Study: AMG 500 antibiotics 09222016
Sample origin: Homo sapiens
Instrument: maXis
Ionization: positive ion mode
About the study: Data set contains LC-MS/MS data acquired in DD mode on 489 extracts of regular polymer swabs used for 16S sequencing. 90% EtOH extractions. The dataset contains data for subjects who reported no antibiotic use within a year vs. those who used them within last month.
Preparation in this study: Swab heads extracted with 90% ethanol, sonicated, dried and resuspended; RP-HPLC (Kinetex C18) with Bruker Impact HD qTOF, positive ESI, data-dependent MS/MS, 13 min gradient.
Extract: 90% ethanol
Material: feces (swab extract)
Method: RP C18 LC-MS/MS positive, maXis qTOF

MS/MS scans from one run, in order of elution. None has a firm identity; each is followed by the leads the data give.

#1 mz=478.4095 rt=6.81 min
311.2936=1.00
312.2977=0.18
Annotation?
Composition C26H56NO6+; not identified further. Some main peaks are unassigned, so the spectrum may be mixed.

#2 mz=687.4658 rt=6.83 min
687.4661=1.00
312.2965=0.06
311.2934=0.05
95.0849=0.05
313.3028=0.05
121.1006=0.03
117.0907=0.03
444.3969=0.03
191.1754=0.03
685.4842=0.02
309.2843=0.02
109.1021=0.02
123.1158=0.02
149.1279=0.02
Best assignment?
Best ion formula, uncertain: C35H68NaO11+. Another ion of the same compound would help confirm this.

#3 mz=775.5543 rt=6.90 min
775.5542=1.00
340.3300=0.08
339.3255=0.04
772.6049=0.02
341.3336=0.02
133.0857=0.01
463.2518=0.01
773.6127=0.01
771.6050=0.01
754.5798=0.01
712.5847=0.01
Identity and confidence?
C40H80NaO12+; most likely C40H80O12 as [M+Na]+. No structure assigned.

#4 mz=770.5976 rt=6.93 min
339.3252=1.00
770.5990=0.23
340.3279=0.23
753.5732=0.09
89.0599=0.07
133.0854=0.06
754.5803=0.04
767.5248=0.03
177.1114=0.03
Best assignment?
C40H84NO12+; most likely C40H80O12 as [M+NH4]+. No structure assigned. (p = 0.83).
Peak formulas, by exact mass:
- 89.0599 = C4H9O2+
- 133.0854 = C6H13O3+
- 339.3252 = C22H43O2+
- 753.5732 = C40H81O12+ (loss of NH3)
- 770.5990 = precursor
Structure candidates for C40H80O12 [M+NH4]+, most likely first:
- CCCCCCCCCCCCCCCCCCCC(=O)OCCOCCOCCOCCOCCOCCOCCOCCOCCOCCO (in silico), p=0.14
- CCCCCCCCC=CCCCCCCCCOCCOCCOCCOCCOCCOCCOCCOCCOCCOCCOCCO (in silico), p=0.03
- none of these, p=0.83

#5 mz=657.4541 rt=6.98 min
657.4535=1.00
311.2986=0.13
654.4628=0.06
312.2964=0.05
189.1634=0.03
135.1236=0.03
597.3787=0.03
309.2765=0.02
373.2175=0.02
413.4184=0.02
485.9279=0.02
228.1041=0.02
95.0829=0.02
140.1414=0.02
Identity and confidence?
Composition C34H66NaO10+; not identified further. This scan alone may not settle the call.

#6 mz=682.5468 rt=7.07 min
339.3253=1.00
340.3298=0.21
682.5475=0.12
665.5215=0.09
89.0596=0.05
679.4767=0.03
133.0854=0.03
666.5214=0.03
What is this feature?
C36H76NO10+; most likely C36H72O10 as [M+NH4]+. No structure assigned. (p = 0.87).
Peak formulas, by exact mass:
- 339.3253 = C22H43O2+
- 665.5215 = C36H73O10+ (loss of NH3)
- 682.5475 = precursor
Structure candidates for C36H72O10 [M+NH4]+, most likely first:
- CCCCCCCCCCCCCCCCCCCC(=O)OCCOCCOCCOCCOCCOCCOCCOCCO (in silico), p=0.18
- CCCCCCCCC=CCCCCCCCCOCCOCCOCCOCCOCCOCCOCCOCCOCCO, p=0.05
- none of these, p=0.77

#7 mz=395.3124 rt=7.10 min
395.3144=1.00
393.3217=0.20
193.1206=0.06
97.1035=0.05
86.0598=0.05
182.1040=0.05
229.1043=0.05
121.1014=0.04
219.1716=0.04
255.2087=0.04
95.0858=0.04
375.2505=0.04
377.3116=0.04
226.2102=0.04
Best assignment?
Best ion formula, uncertain: C22H44NaO4+. This scan alone may not settle the call.

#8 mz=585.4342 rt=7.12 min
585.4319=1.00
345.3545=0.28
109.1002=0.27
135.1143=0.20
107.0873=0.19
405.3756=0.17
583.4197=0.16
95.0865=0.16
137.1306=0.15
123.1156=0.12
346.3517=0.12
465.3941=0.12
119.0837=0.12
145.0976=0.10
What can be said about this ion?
Best ion formula, uncertain: C31H62NaO8+.

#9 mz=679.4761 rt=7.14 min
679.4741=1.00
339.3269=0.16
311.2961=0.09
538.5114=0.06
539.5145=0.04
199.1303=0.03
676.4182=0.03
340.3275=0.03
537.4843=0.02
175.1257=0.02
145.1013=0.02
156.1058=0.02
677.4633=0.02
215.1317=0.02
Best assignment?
Fragments with one fitting formula: 145.1013 C11H13+.

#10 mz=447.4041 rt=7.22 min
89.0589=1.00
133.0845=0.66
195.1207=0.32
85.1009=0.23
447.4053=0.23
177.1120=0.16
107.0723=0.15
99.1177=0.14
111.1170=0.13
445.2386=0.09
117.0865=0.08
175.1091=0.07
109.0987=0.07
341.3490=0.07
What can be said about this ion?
[M+H]+ of C26H54O5; a weak lead is 2-[2-[2-(2-octadecoxyethoxy)ethoxy]ethoxy]ethanol, CCCCCCCCCCCCCCCCCCOCCOCCOCCOCCO or something close to it. (p = 0.51).
Peak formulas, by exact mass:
- 85.1009 = C6H13+
- 99.1177 = C7H15+
- 111.1170 = C8H15+
- 447.4053 = precursor
Structure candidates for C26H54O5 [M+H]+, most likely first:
- 2-[2-[2-(2-octadecoxyethoxy)ethoxy]ethoxy]ethanol, CCCCCCCCCCCCCCCCCCOCCOCCOCCOCCO, p=0.45
- none of these, p=0.55

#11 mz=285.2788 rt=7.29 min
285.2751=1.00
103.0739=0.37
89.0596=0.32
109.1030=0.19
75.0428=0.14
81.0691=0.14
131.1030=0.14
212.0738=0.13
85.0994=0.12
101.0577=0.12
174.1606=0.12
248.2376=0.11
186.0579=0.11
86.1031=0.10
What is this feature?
Fragments with one fitting formula: 89.0596 C4H9O2+, 81.0691 C6H9+. Possible markers: 89.0596 (polyethylene glycol unit).

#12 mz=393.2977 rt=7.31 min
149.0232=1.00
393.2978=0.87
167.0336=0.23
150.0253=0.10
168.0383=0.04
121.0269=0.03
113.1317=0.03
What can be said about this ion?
C22H42NaO4+; most likely C22H42O4 as [M+Na]+. No structure assigned.

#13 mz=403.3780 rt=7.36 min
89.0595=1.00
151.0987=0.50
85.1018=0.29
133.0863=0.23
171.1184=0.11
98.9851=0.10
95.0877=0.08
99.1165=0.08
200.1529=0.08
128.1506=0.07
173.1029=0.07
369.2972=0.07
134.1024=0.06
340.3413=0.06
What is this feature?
C24H51O4+; most likely C24H50O4 as [M+H]+. No structure assigned. This scan alone may not settle the call. (p = 0.83).
Peak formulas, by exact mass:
- 85.1018 = C6H13+
- 99.1165 = C7H15+
Structure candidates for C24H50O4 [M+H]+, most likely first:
- 2-[2-(2-octadecoxyethoxy)ethoxy]ethanol, CCCCCCCCCCCCCCCCCCOCCOCCOCCO, p=0.31
- none of these, p=0.69

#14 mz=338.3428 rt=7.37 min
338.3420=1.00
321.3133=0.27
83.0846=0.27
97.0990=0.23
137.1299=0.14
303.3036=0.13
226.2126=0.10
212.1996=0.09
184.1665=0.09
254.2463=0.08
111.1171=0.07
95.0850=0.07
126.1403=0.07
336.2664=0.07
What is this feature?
Probably FA 22:1 amide, C22H43NO, as [M+H]+.

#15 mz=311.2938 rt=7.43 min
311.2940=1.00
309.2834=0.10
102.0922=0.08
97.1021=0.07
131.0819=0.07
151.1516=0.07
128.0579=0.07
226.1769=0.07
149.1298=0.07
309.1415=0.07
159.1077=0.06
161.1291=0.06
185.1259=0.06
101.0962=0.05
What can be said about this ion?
Composition C20H39O2+; not identified further. This scan alone may not settle the call.
